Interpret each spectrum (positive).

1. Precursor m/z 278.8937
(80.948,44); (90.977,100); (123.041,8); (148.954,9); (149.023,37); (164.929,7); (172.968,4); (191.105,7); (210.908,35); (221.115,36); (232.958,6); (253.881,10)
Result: Likely inorganic or metal-containing ion. (p = 0.80). It comes off at 7.8 min.

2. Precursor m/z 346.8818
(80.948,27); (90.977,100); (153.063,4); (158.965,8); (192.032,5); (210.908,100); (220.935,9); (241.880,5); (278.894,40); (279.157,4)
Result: Likely inorganic or metal-containing ion. (p = 0.80). It comes off at 7.8 min.

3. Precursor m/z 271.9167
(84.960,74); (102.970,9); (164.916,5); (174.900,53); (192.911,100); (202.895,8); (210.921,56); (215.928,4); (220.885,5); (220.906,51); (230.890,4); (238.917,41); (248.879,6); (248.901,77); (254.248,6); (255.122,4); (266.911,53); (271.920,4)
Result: Likely inorganic or metal-containing ion. (p = 0.80). It comes off at 7.8 min.

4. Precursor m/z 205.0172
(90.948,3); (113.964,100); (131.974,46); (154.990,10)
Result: Likely inorganic or metal-containing ion. (p = 0.80). It comes off at 7.8 min.

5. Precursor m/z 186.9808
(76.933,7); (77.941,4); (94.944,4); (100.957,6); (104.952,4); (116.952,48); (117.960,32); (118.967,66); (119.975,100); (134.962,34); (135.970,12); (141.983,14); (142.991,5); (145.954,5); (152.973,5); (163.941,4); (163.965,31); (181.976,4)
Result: Likely inorganic or metal-containing ion. (p = 0.80). It comes off at 7.8 min.

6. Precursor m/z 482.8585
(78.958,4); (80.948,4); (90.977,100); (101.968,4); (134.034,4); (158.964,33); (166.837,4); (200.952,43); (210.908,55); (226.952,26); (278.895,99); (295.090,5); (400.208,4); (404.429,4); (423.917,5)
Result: Likely inorganic or metal-containing ion. (p = 0.80). It comes off at 7.8 min.

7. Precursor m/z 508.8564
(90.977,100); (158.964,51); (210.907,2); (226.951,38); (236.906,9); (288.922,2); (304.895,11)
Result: Likely inorganic or metal-containing ion. (p = 0.80). It comes off at 7.8 min.

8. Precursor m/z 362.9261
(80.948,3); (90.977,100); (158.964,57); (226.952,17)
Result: Reads as salt cluster ion (C5H5O10Na6+). (p = 0.94). It comes off at 7.8 min.

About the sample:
Sample origin: Marinobacter
Acquired on: Q Exactive
Preparation in this study: C18 reversed-phase UHPLC on a Thermo Q Exactive, positive polarity data-dependent MS/MS.
Dataset: Bacterial inhibitory zone exp 20190118
Keywords: bacteria
Accession: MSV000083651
